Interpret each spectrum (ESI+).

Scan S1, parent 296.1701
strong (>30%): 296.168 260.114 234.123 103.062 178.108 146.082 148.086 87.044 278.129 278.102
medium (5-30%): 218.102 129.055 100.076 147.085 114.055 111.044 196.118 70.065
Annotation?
Fragments with one fitting formula: 146.082 C6H12NO3+, 114.055 C5H8NO2+, 111.044 C6H7O2+, 100.076 C5H10NO+, 87.044 C4H7O2+, 70.065 C4H8N+. It comes off at 197 s.

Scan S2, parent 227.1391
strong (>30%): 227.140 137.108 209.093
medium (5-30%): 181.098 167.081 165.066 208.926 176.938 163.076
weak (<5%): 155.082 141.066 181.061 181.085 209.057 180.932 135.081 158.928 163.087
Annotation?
Mass differences fit C2H6O to 181.098. Fragments with one fitting formula: 155.082 C7H11N2O2+, 141.066 C6H9N2O2+, 137.108 C8H13N2+, 135.081 C9H11O+. It comes off at 197 s.

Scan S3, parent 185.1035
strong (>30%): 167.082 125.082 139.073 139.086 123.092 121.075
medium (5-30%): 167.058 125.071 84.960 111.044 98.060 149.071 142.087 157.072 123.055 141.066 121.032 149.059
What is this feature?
Tentative composition C7H13N4O2+. It comes off at 198 s.

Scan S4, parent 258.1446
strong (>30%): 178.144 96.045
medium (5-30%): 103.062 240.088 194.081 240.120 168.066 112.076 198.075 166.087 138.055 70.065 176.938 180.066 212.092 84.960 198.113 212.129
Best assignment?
Fragments with one fitting formula: 168.066 C8H10NO3+, 166.087 C9H12NO2+, 138.055 C7H8NO2+, 112.076 C6H10NO+, 96.045 C5H6NO+, 70.065 C4H8N+. It comes off at 198 s.

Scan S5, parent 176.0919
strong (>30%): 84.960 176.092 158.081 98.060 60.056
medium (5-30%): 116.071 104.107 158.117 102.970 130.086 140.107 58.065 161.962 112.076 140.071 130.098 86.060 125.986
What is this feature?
Ion C7H14NO4+, likely [M+H]+ of C7H13NO4; structure open. It comes off at 198 s.
Peak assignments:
- 58.065 = C3H8N+
- 86.060 = C4H8NO+ (C3H6O3 lost)
- 98.060 = C5H8NO+ (C2H6O3 lost)
- 104.107 = C5H14NO+ (C2O3 lost)
- 112.076 = C6H10NO+ (CH2O2 + H2O lost)
- 116.071 = C5H10NO2+ (C2H4O2 lost)
- 130.086 = C6H12NO2+ (CH2O2 lost)
- 140.071 = C7H10NO2+ (2 H2O lost)
- 158.081 = C7H12NO3+ (H2O lost)
- 176.092 = C7H14NO4+ (precursor)

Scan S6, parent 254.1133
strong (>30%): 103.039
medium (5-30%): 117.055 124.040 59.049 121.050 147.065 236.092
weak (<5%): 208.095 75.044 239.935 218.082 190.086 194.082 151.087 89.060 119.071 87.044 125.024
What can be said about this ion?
Fragments with one fitting formula: 147.065 C6H11O4+, 124.040 C6H6NO2+, 121.050 C4H9O4+, 117.055 C5H9O3+, 103.039 C4H7O3+, 59.049 C3H7O+. It comes off at 198 s.

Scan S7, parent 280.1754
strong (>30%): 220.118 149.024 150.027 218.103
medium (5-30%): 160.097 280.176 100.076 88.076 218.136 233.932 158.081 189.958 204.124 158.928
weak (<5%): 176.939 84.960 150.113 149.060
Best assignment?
Fragments with one fitting formula: 160.097 C7H14NO3+, 100.076 C5H10NO+, 88.076 C4H10NO+. It comes off at 200 s.

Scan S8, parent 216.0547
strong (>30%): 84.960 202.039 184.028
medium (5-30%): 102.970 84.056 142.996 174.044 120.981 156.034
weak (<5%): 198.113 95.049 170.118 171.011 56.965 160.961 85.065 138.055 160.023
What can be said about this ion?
Probably not a sample metabolite as such: calcium adduct ion, CaC7H14NO4+. It comes off at 200 s.

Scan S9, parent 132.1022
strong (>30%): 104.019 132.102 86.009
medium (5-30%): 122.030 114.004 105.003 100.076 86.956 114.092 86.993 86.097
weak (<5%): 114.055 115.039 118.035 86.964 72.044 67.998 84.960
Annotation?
Ion formula C6H14NO2+; adduct and structure open. Much of the strong signal is not assigned to this ion. It comes off at 200 s.

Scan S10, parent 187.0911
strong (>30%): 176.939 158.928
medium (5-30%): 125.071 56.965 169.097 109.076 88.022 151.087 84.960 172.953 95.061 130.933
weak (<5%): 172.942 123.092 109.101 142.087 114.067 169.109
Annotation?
Fragments with one fitting formula: 125.071 C6H9N2O+, 109.076 C6H9N2+, 95.061 C5H7N2+. It comes off at 203 s.

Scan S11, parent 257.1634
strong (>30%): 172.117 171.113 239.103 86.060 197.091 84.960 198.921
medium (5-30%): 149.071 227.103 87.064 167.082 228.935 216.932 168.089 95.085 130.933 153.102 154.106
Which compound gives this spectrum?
Fragments with one fitting formula: 86.060 C4H8NO+. It comes off at 207 s.

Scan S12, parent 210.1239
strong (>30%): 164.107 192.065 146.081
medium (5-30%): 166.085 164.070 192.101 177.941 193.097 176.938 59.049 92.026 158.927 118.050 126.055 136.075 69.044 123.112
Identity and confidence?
Mass differences fit NH3 to 193.097. Fragments with one fitting formula: 164.107 C10H14NO+, 59.049 C3H7O+. It comes off at 210 s.

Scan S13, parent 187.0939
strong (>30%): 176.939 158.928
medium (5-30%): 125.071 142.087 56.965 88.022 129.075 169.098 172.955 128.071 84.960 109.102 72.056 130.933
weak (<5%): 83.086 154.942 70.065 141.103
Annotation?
Fragments with one fitting formula: 142.087 C7H12NO2+, 128.071 C6H10NO2+, 125.071 C6H9N2O+, 72.056 C2H6N3+. It comes off at 213 s.

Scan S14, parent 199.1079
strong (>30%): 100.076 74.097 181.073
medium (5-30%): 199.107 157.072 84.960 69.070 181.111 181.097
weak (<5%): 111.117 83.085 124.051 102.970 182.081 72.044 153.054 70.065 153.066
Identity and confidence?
Ion C9H15N2O3+, likely [M+H]+ of C9H14N2O3; structure open. This scan alone may not settle the call. It comes off at 216 s.
Peak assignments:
- 69.070 = C5H9+
- 74.097 = C4H12N+
- 83.085 = C6H11+
- 100.076 = C5H10NO+ (C4H5NO2 lost)
- 111.117 = C8H15+ (CN2O3 lost)
- 181.097 = C9H13N2O2+ (H2O lost)
- 199.107 = C9H15N2O3+ (precursor)

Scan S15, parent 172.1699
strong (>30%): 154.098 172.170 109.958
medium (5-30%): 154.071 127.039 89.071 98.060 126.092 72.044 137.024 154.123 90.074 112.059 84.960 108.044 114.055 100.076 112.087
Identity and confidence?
Tentative composition C10H22NO+. This scan alone may not settle the call. It comes off at 218 s.

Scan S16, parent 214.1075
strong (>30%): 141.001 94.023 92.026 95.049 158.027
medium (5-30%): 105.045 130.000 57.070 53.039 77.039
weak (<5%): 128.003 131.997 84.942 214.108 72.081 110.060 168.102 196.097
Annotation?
Fragments with one fitting formula: 105.045 C6H5N2+, 95.049 C6H7O+, 77.039 C6H5+, 57.070 C4H9+, 53.039 C4H5+. It comes off at 220 s.

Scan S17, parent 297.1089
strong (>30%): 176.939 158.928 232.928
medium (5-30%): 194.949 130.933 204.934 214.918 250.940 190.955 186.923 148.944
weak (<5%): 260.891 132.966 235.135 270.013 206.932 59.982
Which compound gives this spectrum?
Likely inorganic or metal-containing ion. It comes off at 221 s.

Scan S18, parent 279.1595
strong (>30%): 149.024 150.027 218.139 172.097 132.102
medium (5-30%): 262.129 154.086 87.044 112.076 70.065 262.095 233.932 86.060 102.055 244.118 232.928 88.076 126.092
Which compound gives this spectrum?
Fragments with one fitting formula: 132.102 C6H14NO2+, 126.092 C7H12NO+, 112.076 C6H10NO+, 102.055 C4H8NO2+, 88.076 C4H10NO+, 87.044 C4H7O2+, 86.060 C4H8NO+, 70.065 C4H8N+. It comes off at 224 s.

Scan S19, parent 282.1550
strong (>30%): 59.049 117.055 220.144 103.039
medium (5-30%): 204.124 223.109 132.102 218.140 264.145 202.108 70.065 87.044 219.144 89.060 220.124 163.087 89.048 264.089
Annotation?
Mass differences fit CH2O2 + H2O to 218.140. Fragments with one fitting formula: 163.087 C9H11N2O+, 132.102 C6H14NO2+, 117.055 C5H9O3+, 103.039 C4H7O3+, 89.060 C4H9O2+, 87.044 C4H7O2+, 70.065 C4H8N+, 59.049 C3H7O+. It comes off at 225 s.

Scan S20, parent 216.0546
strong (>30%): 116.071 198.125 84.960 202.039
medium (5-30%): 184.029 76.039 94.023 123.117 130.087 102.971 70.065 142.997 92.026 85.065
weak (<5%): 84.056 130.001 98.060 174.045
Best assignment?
Probably not a sample metabolite as such: calcium adduct ion, CaC7H14NO4+. It comes off at 226 s.

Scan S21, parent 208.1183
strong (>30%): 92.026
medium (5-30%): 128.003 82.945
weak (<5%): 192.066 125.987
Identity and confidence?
Ranked ion formulas (unconfirmed): C8H18NO5+, score 0.21. It comes off at 229 s.

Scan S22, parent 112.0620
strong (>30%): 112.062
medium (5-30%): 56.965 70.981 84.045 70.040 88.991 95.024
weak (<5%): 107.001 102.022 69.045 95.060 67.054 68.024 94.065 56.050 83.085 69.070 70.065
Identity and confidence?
Ion formula C3H6N5+; adduct and structure open. It comes off at 232 s.

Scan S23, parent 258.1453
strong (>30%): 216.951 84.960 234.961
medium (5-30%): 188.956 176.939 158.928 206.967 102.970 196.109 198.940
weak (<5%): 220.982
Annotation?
Likely inorganic or metal-containing ion. It comes off at 232 s.

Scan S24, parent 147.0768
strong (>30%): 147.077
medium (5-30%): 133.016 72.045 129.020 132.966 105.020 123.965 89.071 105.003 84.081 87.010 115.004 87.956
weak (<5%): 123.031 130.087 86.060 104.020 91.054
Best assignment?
Ion formula C5H11N2O3+; adduct and structure open. This scan alone may not settle the call. It comes off at 238 s.

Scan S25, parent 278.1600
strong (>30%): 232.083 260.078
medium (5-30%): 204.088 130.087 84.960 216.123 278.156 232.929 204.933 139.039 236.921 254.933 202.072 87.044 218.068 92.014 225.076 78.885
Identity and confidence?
Fragments with one fitting formula: 130.087 C6H12NO2+, 87.044 C4H7O2+. It comes off at 238 s.

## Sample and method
MS platform: Q Exactive
Preparation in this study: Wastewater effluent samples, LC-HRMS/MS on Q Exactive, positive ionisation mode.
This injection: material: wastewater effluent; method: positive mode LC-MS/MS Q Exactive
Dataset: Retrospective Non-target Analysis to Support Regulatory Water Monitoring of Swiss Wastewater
Tags: wastewater, wastewater effluent
Repository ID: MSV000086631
